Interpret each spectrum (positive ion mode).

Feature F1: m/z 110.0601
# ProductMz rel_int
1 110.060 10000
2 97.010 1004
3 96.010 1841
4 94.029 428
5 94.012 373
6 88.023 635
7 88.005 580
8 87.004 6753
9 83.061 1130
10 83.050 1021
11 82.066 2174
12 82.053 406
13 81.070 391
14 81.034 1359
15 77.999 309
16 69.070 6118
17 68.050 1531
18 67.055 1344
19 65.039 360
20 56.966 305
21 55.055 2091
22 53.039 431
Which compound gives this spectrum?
Tentative composition C6H8NO+. Possibly formed in the source. It comes off at 171 s. Collision energy 30.

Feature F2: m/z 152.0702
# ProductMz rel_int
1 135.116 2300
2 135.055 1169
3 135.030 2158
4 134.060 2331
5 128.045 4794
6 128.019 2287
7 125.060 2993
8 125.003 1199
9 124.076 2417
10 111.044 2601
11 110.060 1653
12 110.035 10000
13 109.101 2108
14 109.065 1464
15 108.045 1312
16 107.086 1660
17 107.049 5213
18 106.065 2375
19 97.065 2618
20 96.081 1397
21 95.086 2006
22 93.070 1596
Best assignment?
The ion is C8H10NO2+. The spectrum may be mixed. It comes off at 171 s. Collision energy 30.

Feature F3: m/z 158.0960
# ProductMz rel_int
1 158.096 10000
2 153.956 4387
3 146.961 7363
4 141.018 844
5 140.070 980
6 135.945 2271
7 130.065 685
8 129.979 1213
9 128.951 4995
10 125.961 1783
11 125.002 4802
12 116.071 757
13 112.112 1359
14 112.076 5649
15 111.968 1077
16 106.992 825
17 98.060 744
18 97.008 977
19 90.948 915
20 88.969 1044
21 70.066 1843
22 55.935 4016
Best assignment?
Small ions: 130.065 C9H8N+, 70.066 C4H8N+. The spectrum may be mixed. It comes off at 171 s. Collision energy 30.

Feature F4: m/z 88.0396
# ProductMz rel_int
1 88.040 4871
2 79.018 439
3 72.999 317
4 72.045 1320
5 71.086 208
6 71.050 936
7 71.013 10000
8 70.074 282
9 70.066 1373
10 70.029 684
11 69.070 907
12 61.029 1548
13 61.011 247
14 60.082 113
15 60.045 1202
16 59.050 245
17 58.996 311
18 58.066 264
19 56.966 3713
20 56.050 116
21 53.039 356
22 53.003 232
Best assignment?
Neutral losses: NH3 to 71.013. Small ions: 72.045 C3H6NO+, 71.013 C3H3O2+, 70.029 C3H4NO+, 61.029 C2H5O2+. The spectrum may be mixed. It comes off at 171 s. Collision energy 30.

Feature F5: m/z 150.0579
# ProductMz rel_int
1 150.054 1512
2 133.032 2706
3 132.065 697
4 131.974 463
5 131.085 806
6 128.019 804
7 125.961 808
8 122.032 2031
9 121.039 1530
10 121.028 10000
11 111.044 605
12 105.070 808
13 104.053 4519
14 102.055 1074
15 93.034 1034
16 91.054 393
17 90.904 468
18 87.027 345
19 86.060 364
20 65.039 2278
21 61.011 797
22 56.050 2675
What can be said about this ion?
Neutral losses: CH2O2 to 104.053. Small ions: 102.055 C4H8NO2+, 56.050 C3H6N+. The spectrum may be mixed. It comes off at 171 s. Collision energy 30.

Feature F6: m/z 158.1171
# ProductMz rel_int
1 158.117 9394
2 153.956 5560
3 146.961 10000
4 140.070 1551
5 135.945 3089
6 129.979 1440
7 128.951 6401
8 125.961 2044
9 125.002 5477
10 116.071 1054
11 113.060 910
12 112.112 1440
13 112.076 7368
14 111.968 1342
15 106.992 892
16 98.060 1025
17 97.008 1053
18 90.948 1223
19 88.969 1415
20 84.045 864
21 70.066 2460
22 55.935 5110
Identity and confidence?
Ion C8H16NO2+, likely [M+H]+ of C8H15NO2; structure open. Some main peaks are unassigned, so the spectrum may be mixed. The spectrum may be mixed. It comes off at 171 s. Collision energy 30.

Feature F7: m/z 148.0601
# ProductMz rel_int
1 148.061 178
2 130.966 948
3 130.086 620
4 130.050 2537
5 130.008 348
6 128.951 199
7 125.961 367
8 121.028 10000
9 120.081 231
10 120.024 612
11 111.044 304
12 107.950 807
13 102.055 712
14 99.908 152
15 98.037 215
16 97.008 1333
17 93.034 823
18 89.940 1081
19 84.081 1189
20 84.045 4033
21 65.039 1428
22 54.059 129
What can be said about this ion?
The ion is C5H10NO4+. The spectrum may be mixed. It comes off at 172 s. Collision energy 30.

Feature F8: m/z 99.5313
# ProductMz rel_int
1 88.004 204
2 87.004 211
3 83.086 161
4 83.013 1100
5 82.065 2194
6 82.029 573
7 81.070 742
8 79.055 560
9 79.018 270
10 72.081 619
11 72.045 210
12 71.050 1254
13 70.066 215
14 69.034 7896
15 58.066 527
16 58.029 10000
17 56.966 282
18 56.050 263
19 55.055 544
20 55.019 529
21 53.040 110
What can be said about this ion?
Unknown. The spectrum may be mixed. It comes off at 172 s. Collision energy 30.

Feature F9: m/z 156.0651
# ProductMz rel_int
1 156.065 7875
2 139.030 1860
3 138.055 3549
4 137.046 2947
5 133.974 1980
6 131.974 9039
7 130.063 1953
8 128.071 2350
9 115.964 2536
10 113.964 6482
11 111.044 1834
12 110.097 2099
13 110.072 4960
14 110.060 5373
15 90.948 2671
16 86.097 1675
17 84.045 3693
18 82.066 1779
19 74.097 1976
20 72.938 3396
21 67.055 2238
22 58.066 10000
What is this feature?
Tentative composition C7H10NO3+. Another ion of the same compound would help confirm this. The spectrum may be mixed. It comes off at 172 s. Collision energy 30.

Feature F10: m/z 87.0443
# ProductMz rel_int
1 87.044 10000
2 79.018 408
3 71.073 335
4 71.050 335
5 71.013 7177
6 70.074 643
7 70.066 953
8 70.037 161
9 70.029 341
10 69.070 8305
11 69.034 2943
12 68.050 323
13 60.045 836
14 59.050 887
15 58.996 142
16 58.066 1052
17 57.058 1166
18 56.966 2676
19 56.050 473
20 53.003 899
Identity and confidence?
Neutral losses: H2O to 69.034, CO to 59.050. Small ions: 71.013 C3H3O2+, 69.034 C4H5O+, 59.050 C3H7O+. It comes off at 172 s. Collision energy 30.

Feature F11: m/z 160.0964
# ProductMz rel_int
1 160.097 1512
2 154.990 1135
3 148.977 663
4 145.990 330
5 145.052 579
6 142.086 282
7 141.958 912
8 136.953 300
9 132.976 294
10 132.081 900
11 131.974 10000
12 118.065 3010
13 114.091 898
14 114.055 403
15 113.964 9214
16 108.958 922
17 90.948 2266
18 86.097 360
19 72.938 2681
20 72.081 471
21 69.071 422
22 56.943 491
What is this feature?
Tentative composition C7H14NO3+. Some main peaks are unassigned, so the spectrum may be mixed. The spectrum may be mixed. It comes off at 172 s. Collision energy 30.

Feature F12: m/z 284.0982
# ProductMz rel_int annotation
1 153.061 253
2 152.057 10000 C5H6N5O+
Best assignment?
[M+H]+ of C10H13N5O5; a weak lead is Guanosine, Nc1nc2c(ncn2C2OC(CO)C(O)C2O)c(=O)[nH]1 or something close to it. Likely class: Purine nucleosides. Confidence 0.51. It comes off at 173 s. Collision energy 30.
Ranked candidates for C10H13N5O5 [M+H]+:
- Guanosine, Nc1nc2c(ncn2C2OC(CO)C(O)C2O)c(=O)[nH]1 17%
- Nc1c2ncn(C3OC(CO)C(O)C3O)c2nc[n+]1[O-] 5%
- Crotonoside, Nc1nc(O)nc2c1ncn2C1OC(CO)C(O)C1O 3%
- not listed 75%

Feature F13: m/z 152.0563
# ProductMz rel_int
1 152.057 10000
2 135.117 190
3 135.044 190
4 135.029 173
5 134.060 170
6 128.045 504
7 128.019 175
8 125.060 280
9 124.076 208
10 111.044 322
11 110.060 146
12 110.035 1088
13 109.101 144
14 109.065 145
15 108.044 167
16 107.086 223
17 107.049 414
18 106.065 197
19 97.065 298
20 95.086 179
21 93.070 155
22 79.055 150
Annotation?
Tentative composition C5H6N5O+. Possibly formed in the source. It comes off at 173 s. Collision energy 30.

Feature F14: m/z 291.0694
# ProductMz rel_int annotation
1 287.994 119
2 220.147 107
3 215.104 171
4 212.128 126
5 188.925 179
6 161.092 222
7 160.031 237
8 159.028 10000 C5H4N4NaO+
9 158.045 519 C6H8NO4+
10 134.045 2424 C4H8NO4+
11 130.050 2041 C5H8NO3+
12 116.034 800 C4H6NO3+
13 109.064 114
14 88.040 2996 C3H6NO2+
15 86.076 101
16 84.045 126
17 74.024 426 C2H4NO2+
18 58.066 1661 C3H8N+
Annotation?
[M+Na]+ of C10H12N4O5; a weak lead is Inosine, O=c1nc[nH]c2c1ncn2C1OC(CO)C(O)C1O or something close to it. Confidence 0.64. It comes off at 173 s. Collision energy 30.
Ranked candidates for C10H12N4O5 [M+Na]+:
- Inosine, O=c1nc[nH]c2c1ncn2C1OC(CO)C(O)C1O 48%
- Allopurinol riboside, OCC1OC(n2ncc3c(O)ncnc32)C(O)C1O 8%
- not listed 44%

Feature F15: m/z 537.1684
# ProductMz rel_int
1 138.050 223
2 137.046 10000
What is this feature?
Tentative composition C20H25N8O10+. Confidence 0.80. It comes off at 173 s. Collision energy 30.
Ranked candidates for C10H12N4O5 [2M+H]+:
- Inosine, O=c1nc[nH]c2c1ncn2C1OC(CO)C(O)C1O 30%
- not listed 70%

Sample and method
Organism: Mus musculus
Instrument: Thermo Q Exactive Orbitrap
Time: day 21 after surgery
Method: positive mode
Material: kidney
Treatment: unilateral ischemia-reperfusion (UIR)
Strain: C57BL/6
This injection: surgery: UIR
Title: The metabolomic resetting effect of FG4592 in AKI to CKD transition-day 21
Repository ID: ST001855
